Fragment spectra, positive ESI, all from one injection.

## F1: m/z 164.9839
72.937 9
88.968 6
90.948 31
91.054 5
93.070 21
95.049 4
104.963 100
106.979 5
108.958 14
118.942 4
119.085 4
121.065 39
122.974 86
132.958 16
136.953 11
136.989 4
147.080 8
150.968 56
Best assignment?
Reads as iron adduct ion (FeC3H9O4+). Confidence 0.97. RT 5.1 min.

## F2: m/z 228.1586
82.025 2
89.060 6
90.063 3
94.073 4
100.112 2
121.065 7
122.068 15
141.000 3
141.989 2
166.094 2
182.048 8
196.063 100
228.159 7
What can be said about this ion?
Small ions: 89.060 C4H9O2+. RT 9.8 min.

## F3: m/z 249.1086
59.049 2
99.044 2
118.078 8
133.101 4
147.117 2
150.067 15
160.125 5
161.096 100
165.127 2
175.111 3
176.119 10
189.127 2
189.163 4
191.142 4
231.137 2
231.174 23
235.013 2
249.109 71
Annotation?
Tentative composition C12H18NaO4+. This ion alone may not settle the call. Confidence 0.77. RT 11.2 min.

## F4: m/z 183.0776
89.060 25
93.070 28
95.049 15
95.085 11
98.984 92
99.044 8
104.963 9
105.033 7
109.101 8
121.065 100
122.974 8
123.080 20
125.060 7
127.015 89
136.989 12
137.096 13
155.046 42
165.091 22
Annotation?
Precursor loses C2H4 to 155.046, C4H8 to 127.015. The ion is C6H16O4P+. Confidence 0.91. RT 12.3 min.

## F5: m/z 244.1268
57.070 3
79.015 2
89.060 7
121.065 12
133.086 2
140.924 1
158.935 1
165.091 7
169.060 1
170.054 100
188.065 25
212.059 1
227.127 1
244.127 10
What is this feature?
Precursor loses C4H8 to 188.065. Tentative composition C13H21ClNO+. The selected precursor is its M+2 isotope peak. RT 13.9 min.

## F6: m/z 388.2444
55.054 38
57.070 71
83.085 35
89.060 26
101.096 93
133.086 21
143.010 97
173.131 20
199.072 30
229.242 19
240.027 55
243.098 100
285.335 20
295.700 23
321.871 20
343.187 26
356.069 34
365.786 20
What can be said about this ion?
Precursor loses C2H7N to 343.187. Small ions: 133.086 C6H13O3+, 101.096 C6H13O+, 89.060 C4H9O2+, 83.085 C6H11+, 57.070 C4H9+, 55.054 C4H7+. Possible markers: 133.086 (polyethylene glycol unit), 89.060 (polyethylene glycol unit). RT 17.2 min.

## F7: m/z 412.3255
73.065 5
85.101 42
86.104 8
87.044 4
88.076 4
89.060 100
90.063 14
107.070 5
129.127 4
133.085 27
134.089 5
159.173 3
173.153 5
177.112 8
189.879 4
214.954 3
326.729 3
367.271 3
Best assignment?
Small ions: 107.070 C4H11O3+, 89.060 C4H9O2+, 85.101 C6H13+. Possible markers: 89.060 (polyethylene glycol unit). RT 17.5 min.

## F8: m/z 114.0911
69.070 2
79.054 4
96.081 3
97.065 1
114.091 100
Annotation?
Precursor loses NH3 to 97.065, H2O to 96.081, H2O + NH3 to 79.054, CH3NO to 69.070. Likely Caprolactam, OC1=NCCCCC1 (C6H11NO, [M+H]+). Confidence 0.72. RT 17.5 min.
Ranked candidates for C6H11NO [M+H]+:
Caprolactam, OC1=NCCCCC1 72%
none of these 28%

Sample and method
Mass spectrometer: Q Exactive HF
Extract: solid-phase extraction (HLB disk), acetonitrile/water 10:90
Setting: river, Luxembourg monitoring
Material: river surface water
Method: LC-HRMS Q Exactive HF, positive mode
Title: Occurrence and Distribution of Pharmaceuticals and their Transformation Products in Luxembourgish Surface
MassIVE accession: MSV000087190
